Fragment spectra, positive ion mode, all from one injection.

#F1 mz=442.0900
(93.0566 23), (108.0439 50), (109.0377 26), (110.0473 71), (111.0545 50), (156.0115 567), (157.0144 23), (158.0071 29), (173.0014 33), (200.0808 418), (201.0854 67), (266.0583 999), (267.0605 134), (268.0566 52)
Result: [M+H]+ of C17H19N3O9S; a weak lead is Nc1ccc(S(=O)(=O)Nc2ccc(OC3OC(C(=O)O)C(O)C(O)C3O)cn2)cc1 or something close to it. Estimated probability 0.69. RT = 0.8 min.
Candidates for C17H19N3O9S [M+H]+, with the chance of each: Nc1ccc(S(=O)(=O)Nc2ccc(OC3OC(C(=O)O)C(O)C(O)C3O)cn2)cc1, p=69%; other, p=31%
Peak assignments: 266.0583: C11H12N3O3S+; 200.0808: C11H10N3O+; 111.0545: C5H7N2O+; 108.0439: C6H6NO+

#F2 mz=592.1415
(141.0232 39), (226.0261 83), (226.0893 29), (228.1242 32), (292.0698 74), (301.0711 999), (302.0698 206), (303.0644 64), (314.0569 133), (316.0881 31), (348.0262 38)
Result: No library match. Tentative formulas, best first: C25H26N3O14+ 0.11. RT = 2.6 min

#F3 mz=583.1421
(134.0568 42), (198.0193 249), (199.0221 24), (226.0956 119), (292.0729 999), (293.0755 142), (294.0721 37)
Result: Composition C26H27N6O6S2+; not identified further. RT = 2.6 min

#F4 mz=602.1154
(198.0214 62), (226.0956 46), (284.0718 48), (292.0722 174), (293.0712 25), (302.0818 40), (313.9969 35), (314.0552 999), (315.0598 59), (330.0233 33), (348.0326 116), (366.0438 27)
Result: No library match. Tentative formulas, best first: C27H24NO15+ 0.11. RT = 2.6 min

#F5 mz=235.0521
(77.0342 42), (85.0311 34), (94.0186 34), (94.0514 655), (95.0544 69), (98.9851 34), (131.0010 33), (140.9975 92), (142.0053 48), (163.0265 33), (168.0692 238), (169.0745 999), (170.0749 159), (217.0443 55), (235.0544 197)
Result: Likely formula C11H10N2O2S ([M+H]+, ion C11H11N2O2S+). Estimated probability 0.73. RT = 3.1 min.
Candidates for C11H10N2O2S [M+H]+, with the chance of each: N-pyridin-2-ylbenzenesulfonamide, O=S(=O)(Nc1ccccn1)c1ccccc1, p=48%; N-pyridin-3-ylbenzenesulfonamide, O=S(=O)(Nc1cccnc1)c1ccccc1, p=11%; other, p=41%
Peak assignments: 235.0544: C11H11N2O2S+ precursor; 217.0443: C11H9N2OS+; 169.0745: C11H9N2+

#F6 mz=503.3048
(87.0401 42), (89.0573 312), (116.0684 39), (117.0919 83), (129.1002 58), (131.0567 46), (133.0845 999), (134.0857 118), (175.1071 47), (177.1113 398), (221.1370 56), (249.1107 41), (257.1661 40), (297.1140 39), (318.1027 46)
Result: Likely undecaethylene glycol, OCCOCCOCCOCCOCCOCCOCCOCCOCCOCCOCCO (C22H46O12, [M+H]+). This scan alone may not settle the call. Estimated probability 0.80. RT = 3.2 min.
Candidates for C22H46O12 [M+H]+, with the chance of each: undecaethylene glycol, OCCOCCOCCOCCOCCOCCOCCOCCOCCOCCOCCO, p=80%; other, p=20%
Peak assignments: 249.1107: C14H17O4+; 221.1370: C10H21O5+ (piece *CCOCCOCCOCCOCCO); 177.1113: C8H17O4+ (piece *CCOCCOCCOCCO); 133.0845: C6H13O3+ (piece *CCOCCOCCO); 117.0919: C6H13O2+

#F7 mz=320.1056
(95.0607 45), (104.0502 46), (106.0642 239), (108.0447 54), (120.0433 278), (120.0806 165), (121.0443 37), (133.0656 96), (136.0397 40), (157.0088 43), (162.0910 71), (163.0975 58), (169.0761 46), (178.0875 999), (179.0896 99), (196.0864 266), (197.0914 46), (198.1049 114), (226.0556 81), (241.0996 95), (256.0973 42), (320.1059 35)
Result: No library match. Tentative formulas, best first: C15H18N3O3S+ 0.67. The first would be C15H17N3O3S as [M+H]+. If C15H18N3O3S+: fragment formulas: 196.0864 C12H10N3+, 169.0761 C11H9N2+, 162.0910 C10H12NO+, 120.0806 C8H10N+, 120.0433 C7H6NO+, 108.0447 C6H6NO+, 106.0642 C7H8N+, 104.0502 C7H6N+, 95.0607 C5H7N2+. RT = 3.4 min

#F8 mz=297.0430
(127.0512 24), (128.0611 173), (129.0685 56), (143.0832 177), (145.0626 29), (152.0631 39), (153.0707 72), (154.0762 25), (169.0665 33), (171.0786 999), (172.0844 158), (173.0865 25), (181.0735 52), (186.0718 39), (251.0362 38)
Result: Tentatively Desmethylnaproxen-6-O-sulfate, CC(C(=O)O)c1ccc2cc(OS(=O)(=O)O)ccc2c1 (C13H12O6S, [M+H]+). Estimated probability 0.62. RT = 3.4 min.
Candidates for C13H12O6S [M+H]+, with the chance of each: Desmethylnaproxen-6-O-sulfate, CC(C(=O)O)c1ccc2cc(OS(=O)(=O)O)ccc2c1, p=62%; other, p=38%
Peak assignments: 171.0786: C12H11O+; 143.0832: C11H11+; 129.0685: C10H9+

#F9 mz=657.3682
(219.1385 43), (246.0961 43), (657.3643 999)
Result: Likely HO-PEG14-OH, OCCOCCOCCOCCOCCOCCOCCOCCOCCOCCOCCOCCOCCOCCO (C28H58O15, [M+Na]+). This scan alone may not settle the call. Estimated probability 0.72. RT = 3.5 min.
Candidates for C28H58O15 [M+Na]+, with the chance of each: HO-PEG14-OH, OCCOCCOCCOCCOCCOCCOCCOCCOCCOCCOCCOCCOCCOCCO, p=72%; other, p=28%
Peak assignments: 657.3643: C28H58NaO15+ precursor; 219.1385: C14H19O2+

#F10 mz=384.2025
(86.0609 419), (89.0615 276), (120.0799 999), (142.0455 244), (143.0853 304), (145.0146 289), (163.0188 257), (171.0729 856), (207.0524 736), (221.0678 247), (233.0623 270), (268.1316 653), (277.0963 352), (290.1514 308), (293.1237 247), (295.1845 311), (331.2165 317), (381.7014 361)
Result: Best ion formula, uncertain: C23H27N3NaO+. Another ion of the same compound would help confirm this. Estimated probability 0.66. RT = 3.6 min.
Peak assignments: 331.2165: C23H27N2+; 143.0853: C11H11+; 120.0799: C8H10N+; 86.0609: C4H8NO+

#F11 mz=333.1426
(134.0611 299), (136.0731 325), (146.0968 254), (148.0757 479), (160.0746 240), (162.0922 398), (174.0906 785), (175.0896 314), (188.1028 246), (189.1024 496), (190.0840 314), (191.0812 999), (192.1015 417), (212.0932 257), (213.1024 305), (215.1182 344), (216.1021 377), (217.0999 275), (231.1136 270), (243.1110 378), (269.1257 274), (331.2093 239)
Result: Best ion formula, uncertain: C17H21N2O5+. Estimated probability 0.52. RT = 3.7 min.
Peak assignments: 269.1257: C16H17N2O2+; 243.1110: C14H15N2O2+; 231.1136: C13H15N2O2+; 216.1021: C13H14NO2+; 215.1182: C13H15N2O+; 213.1024: C13H13N2O+; 192.1015: C11H14NO2+; 191.0812: C10H11N2O2+; 190.0840: C11H12NO2+; 189.1024: C11H13N2O+; 174.0906: C11H12NO+; 162.0922: C10H12NO+; 160.0746: C10H10NO+; 148.0757: C9H10NO+; 146.0968: C10H12N+; 134.0611: C8H8NO+

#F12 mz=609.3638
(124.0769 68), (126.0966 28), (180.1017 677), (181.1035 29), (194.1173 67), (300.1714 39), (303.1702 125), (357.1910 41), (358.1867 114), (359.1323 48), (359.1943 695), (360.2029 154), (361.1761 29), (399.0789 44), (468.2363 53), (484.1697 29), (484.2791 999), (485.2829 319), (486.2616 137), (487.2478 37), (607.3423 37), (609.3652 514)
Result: Best ion formula, uncertain: C34H49N4O6+. This scan alone may not settle the call. Estimated probability 0.68. RT = 4.5 min.
Candidates for C34H48N4O6 [M+H]+, with the chance of each: CCC1C(=O)NC(C(C)C2=NC(=Cc3[nH]c(CC4NC(=O)C(C)C4CC)c(C)c3CCC(=O)O)C(CCC(=O)O)=C2C)C1C, p=10%; other, p=90%
Peak assignments: 609.3652: C34H49N4O6+ precursor; 468.2363: C27H34NO6+; 360.2029: C23H26N3O+; 359.1323: C17H19N4O5+; 194.1173: C11H16NO2+; 180.1017: C10H14NO2+; 124.0769: C7H10NO+

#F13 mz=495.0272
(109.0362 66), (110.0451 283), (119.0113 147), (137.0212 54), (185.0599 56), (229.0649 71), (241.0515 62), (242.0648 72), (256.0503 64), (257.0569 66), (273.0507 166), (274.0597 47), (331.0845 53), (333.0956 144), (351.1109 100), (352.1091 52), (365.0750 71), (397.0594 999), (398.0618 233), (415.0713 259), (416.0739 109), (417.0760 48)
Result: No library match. Tentative formulas, best first: C18H15N4O9S2+ 0.08. Mass differences fit SO3 to 415.0713. RT = 4.5 min

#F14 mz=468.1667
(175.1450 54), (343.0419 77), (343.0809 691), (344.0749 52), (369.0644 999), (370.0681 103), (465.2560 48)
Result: Likely formula C21H27N5O4S ([M+Na]+, ion C21H27N5NaO4S+). RT = 4.9 min

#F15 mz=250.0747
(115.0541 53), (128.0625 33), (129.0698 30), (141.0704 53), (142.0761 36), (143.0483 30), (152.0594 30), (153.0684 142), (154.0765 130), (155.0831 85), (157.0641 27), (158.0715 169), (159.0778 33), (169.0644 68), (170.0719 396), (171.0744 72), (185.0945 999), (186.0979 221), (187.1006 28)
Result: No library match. Tentative formulas, best first: C12H13ClN3O+ 0.47. RT = 5.0 min

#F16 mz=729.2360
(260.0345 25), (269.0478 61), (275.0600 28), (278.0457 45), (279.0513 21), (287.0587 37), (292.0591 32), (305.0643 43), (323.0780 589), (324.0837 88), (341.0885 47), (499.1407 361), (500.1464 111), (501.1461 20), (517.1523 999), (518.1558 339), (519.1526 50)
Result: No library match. Tentative formulas, best first: C36H41O16+ 0.15; C34H42NaO16+ 0.11. RT = 5.0 min

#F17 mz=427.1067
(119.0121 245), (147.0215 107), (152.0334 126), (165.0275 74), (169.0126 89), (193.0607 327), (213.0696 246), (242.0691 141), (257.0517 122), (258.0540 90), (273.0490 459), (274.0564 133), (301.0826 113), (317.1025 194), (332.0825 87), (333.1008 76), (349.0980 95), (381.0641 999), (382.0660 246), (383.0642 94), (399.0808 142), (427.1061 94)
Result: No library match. No confident formula. Mass differences fit C2H6O to 381.0641. RT = 5.8 min

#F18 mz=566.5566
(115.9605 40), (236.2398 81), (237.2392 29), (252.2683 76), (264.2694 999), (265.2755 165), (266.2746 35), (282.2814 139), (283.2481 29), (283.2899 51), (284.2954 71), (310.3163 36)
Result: Tentatively the lipid Cer 36:1;O2 (C36H71NO3, [M+H]+). Estimated probability 0.66. RT = 11.1 min.
Peak assignments: 284.2954: C18H38NO+; 264.2694: C18H34N+; 252.2683: C17H34N+

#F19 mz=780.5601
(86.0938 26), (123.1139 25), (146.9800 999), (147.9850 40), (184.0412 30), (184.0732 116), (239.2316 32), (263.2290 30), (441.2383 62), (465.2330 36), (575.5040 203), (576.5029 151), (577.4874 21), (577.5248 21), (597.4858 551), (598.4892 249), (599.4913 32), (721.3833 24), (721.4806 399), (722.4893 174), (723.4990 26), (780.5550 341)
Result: Likely formula C42H80NO8P ([M+Na]+, ion C42H80NNaO8P+). Estimated probability 0.74. RT = 11.6 min.
Peak assignments: 780.5550: C42H80NNaO8P+ precursor; 721.4806: C39H71NaO8P+; 146.9800: C2H5NaO4P+

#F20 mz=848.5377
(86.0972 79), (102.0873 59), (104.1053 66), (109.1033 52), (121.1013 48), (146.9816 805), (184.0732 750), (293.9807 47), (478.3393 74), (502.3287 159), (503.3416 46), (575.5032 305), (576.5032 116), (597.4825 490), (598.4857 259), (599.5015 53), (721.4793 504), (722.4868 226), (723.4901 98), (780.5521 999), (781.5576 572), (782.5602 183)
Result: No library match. No confident formula. Small ions: 104.1053 C5H14NO+, 86.0972 C5H12N+. RT = 12.2 min

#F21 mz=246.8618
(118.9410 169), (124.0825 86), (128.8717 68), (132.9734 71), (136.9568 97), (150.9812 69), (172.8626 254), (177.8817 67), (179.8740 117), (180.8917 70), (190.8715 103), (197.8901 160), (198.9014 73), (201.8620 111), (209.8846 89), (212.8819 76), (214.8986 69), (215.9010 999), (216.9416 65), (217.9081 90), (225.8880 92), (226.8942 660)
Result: Likely inorganic or metal-containing ion. This scan alone may not settle the call. Estimated probability 0.78. RT = 12.5 min

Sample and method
Organism: Homo sapiens
Mass spectrometer: maXis
Material: plasma
Data set: S aureus infection biomarkers
Keywords: GNPS, Metabolomics, plasma, human
